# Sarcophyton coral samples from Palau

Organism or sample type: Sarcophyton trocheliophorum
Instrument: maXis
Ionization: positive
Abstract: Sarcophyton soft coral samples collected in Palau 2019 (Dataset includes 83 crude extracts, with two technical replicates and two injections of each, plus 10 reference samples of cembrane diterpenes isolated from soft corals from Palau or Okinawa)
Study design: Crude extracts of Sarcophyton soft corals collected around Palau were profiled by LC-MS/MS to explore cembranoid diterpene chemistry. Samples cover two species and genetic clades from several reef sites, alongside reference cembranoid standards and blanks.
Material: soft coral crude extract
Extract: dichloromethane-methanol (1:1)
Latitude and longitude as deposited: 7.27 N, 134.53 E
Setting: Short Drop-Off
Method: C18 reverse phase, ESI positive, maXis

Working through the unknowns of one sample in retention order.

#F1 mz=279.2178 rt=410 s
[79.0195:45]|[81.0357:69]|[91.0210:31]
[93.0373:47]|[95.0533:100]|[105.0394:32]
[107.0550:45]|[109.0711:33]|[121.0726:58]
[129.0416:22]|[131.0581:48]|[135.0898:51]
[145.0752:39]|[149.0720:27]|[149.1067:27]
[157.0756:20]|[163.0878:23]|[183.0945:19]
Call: Unknown.

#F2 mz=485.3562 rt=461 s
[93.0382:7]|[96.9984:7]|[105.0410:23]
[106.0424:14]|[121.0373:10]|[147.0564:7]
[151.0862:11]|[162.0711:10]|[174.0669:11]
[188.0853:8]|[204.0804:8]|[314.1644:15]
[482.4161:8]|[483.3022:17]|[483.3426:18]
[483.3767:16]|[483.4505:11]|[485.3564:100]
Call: Low-mass fragments fit 151.0862 C8H11N2O+.

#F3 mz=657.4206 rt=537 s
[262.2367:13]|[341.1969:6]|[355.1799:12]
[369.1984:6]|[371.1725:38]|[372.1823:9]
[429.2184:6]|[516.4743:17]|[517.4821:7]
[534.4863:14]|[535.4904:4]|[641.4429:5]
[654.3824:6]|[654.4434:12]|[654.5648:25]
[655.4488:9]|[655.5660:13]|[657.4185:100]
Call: No confident match or formula.

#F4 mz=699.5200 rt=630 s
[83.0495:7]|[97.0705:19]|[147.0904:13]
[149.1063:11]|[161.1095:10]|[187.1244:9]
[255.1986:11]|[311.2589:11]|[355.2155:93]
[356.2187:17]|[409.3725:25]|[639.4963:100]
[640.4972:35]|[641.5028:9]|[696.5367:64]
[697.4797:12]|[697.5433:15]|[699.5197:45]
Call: Neutral losses: C2H4O2 to 639.4963. Low-mass fragments fit 83.0495 C5H7O+.

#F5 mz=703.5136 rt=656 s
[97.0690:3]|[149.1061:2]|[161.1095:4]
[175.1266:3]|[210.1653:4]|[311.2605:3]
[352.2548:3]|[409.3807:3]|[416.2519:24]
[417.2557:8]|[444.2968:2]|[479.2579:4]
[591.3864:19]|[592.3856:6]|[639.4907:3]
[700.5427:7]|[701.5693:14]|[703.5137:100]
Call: Unassigned.
